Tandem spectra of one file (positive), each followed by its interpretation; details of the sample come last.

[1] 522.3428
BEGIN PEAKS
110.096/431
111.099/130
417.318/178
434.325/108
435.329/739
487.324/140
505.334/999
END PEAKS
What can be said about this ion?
Best ion formula, uncertain: C29H48NO7+. Another ion of the same compound would help confirm this. Retention 6.0 min.

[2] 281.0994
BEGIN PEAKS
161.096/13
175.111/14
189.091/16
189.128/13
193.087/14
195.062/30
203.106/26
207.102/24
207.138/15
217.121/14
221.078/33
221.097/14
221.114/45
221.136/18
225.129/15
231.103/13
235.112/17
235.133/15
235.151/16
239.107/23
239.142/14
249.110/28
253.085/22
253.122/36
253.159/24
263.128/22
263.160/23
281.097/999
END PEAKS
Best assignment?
Best ion formula, uncertain: C12H18NaO6+. A better scan would help confirm this. Retention 6.0 min.

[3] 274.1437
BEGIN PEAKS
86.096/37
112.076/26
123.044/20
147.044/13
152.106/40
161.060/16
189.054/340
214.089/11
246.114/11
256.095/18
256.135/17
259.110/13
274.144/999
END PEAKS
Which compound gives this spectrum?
Tentatively O=C(C=CC=Cc1ccc(O)c(O)c1)N1CCCCC1 (C16H19NO3, [M+H]+). Estimated probability 0.63. Retention 6.0 min.
Peak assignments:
86.096 = C5H12N+
112.076 = C6H10NO+
123.044 = C7H7O2+
152.106 = C9H14NO+
161.060 = C10H9O2+
189.054 = C11H9O3+
274.144 = precursor
Candidates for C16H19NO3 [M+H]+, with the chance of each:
O=C(C=CC=Cc1ccc(O)c(O)c1)N1CCCCC1, p=63%
other, p=37%

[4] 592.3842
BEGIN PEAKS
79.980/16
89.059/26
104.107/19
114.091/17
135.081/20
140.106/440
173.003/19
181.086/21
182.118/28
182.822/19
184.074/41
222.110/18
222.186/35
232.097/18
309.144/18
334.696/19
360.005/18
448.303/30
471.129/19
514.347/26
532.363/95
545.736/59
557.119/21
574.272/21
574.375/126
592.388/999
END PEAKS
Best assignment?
Losses from the precursor: C2H4O2 to 532.363. Fragments with one fitting formula: 140.106 C8H14NO+, 89.059 C4H9O2+. No confident formula. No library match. Retention 6.0 min.

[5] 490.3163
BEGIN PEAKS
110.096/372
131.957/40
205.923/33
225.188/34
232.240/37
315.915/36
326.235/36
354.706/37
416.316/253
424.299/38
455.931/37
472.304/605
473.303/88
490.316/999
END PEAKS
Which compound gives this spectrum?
Composition C28H44NO6+; not identified further. A better scan would help confirm this. Estimated probability 0.98. Retention 6.1 min.
Peak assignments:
110.096 = C7H12N+
472.304 = C28H42NO5+
490.316 = precursor
Candidates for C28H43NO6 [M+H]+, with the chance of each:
Borrelidin, CC1CC(C)CC(C)C(O)C(C#N)=CC=CCC(C2CCCC2C(=O)O)OC(=O)CC(O)C(C)C1, p=13%
other, p=87%

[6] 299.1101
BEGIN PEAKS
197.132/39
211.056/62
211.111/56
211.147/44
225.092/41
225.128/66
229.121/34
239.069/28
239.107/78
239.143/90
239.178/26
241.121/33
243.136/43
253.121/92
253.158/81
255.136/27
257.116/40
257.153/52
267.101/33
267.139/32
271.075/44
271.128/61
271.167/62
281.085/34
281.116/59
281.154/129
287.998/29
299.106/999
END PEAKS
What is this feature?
Likely calcium adduct ion: CaC12H23N2O2S+. Estimated probability 0.62. Retention 6.1 min.

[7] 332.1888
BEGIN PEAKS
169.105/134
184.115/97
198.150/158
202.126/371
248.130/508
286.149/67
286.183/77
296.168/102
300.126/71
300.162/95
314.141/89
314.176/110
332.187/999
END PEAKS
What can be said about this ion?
Likely formula C16H29NO4S ([M+H]+, ion C16H30NO4S+). Estimated probability 0.89. Retention 6.1 min.
Peak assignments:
169.105 = C10H17S+
184.115 = C10H18NS+
202.126 = C10H20NOS+
248.130 = C11H22NO3S+
286.183 = C15H28NO2S+
300.162 = C15H26NO3S+
332.187 = precursor

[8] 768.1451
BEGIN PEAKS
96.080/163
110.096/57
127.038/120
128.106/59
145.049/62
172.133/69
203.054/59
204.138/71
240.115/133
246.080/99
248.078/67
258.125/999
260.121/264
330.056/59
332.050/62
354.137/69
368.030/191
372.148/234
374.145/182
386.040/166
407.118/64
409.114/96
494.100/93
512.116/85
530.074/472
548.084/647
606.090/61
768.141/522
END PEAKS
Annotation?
Fragments with one fitting formula: 172.133 C9H18NO2+, 145.049 C6H9O4+, 128.106 C7H14NO+, 127.038 C6H7O3+, 110.096 C7H12N+, 96.080 C6H10N+. No confident formula. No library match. Retention 6.1 min.

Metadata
Source given for the study: environmental samples
MS platform: LTQ Orbitrap Elite
Material: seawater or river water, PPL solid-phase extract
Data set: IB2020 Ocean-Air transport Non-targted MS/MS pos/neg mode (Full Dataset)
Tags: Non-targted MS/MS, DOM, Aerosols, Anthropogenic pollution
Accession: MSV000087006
